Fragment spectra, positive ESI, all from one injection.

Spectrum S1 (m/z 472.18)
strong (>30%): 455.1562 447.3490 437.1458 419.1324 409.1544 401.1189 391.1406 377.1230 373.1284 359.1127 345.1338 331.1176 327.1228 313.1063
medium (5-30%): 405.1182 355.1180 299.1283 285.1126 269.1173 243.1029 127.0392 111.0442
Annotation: By mass alone: 127.0392 C6H7O3+, 111.0442 C6H7O2+. No formula scored well. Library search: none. Observed at 4.0 min.

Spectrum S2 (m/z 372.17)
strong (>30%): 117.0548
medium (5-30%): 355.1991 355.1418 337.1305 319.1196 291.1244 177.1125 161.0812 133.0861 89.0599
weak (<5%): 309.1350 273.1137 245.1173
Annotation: Probably not a sample metabolite as such: calcium adduct ion, CaC16H30NO6+. A better scan would help confirm this. Observed at 4.1 min.

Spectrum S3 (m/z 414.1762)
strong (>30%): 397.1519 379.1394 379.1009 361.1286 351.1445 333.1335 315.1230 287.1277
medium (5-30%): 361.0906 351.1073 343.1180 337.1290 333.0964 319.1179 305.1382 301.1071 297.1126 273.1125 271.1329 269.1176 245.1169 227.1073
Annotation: No formula scored well. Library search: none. Observed at 4.1 min.

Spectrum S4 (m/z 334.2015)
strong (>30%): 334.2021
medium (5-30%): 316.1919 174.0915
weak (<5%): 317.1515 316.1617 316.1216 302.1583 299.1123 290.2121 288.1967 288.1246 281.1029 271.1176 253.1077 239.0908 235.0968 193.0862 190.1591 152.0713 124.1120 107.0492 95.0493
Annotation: By mass alone: 124.1120 C8H14N+, 107.0492 C7H7O+, 95.0493 C6H7O+. No formula scored well. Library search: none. Observed at 4.0 min.

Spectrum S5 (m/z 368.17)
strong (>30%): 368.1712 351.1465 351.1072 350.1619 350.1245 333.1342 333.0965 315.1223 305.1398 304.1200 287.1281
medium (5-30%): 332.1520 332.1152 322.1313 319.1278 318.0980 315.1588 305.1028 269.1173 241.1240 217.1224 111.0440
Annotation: By mass alone: 111.0440 C6H7O2+. No formula scored well. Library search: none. Observed at 4.0 min.

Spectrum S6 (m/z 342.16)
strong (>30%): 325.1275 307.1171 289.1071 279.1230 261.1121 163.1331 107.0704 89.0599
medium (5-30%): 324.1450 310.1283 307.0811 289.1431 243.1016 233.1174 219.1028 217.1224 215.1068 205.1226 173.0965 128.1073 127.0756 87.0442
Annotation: Probably not a sample metabolite as such: calcium adduct ion, CaC16H27N2O2Na+. Observed at 4.0 min.

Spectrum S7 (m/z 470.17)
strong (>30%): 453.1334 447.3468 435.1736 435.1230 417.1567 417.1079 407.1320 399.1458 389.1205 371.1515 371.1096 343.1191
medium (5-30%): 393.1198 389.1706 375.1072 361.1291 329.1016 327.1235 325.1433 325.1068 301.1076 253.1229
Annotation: No formula scored well. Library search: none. Observed at 3.9 min.

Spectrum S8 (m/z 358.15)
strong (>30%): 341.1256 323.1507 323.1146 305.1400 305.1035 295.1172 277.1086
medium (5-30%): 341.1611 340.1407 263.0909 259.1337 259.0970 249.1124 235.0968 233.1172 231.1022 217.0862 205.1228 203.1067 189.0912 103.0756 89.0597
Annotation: By mass alone: 103.0756 C5H11O2+, 89.0597 C4H9O2+. Possible markers: 89.0597 (polyethylene glycol unit). No formula scored well. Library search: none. Observed at 3.9 min.

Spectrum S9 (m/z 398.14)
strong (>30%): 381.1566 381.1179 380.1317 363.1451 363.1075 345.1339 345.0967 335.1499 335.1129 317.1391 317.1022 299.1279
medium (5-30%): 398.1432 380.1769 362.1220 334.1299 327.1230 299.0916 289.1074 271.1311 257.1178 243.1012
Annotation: No formula scored well. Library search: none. Observed at 3.9 min.

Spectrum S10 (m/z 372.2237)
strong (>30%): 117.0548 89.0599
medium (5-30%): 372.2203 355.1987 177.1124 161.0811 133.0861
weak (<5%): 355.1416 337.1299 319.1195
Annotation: By mass alone: 161.0811 C7H13O4+, 133.0861 C6H13O3+, 117.0548 C5H9O3+, 89.0599 C4H9O2+. Possible markers: 133.0861 (polyethylene glycol unit), 89.0599 (polyethylene glycol unit). No formula scored well. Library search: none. Observed at 4.1 min.

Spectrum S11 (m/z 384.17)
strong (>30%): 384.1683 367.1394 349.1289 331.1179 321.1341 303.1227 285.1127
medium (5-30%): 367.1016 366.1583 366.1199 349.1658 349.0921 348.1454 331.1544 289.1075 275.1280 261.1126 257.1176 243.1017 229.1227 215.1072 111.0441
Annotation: Likely metal adduct ion. A better scan would help confirm this. Observed at 4.0 min.

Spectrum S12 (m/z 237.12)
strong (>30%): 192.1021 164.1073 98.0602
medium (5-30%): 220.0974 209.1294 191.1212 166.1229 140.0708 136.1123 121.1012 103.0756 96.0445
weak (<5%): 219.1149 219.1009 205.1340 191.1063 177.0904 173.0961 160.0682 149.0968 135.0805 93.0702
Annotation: By mass alone: 166.1229 C10H16NO+, 164.1073 C10H14NO+, 140.0708 C7H10NO2+, 136.1123 C9H14N+, 103.0756 C5H11O2+, 98.0602 C5H8NO+, 96.0445 C5H6NO+. No formula scored well. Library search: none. Observed at 4.0 min.

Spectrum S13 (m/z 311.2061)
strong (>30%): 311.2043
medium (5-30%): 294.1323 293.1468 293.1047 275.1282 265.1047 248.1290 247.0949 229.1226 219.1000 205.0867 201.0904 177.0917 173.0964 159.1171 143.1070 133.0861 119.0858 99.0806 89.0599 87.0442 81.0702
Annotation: By mass alone: 143.1070 C8H15O2+, 133.0861 C6H13O3+, 119.0858 C9H11+, 99.0806 C6H11O+, 89.0599 C4H9O2+, 87.0442 C4H7O2+, 81.0702 C6H9+. Possible markers: 133.0861 (polyethylene glycol unit), 89.0599 (polyethylene glycol unit). No formula scored well. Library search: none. Observed at 4.2 min.

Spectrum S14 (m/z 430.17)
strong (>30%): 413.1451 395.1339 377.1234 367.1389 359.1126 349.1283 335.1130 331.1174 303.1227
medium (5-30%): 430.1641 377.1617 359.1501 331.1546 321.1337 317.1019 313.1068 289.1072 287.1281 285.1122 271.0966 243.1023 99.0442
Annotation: By mass alone: 99.0442 C5H7O2+. No formula scored well. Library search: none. Observed at 3.9 min.

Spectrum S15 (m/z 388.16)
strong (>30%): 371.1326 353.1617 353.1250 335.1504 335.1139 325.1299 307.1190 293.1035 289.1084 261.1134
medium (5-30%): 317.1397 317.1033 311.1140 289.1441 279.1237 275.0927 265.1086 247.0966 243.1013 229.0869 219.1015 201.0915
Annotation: No formula scored well. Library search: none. Observed at 4.1 min.

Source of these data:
Source given for the study: environmental samples
Instrument: Q Exactive
Preparation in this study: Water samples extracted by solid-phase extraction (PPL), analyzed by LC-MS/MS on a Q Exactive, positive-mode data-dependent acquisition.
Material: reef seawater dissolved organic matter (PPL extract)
Setting: coral reef, Moorea
Extract: solid-phase extraction (PPL)
Data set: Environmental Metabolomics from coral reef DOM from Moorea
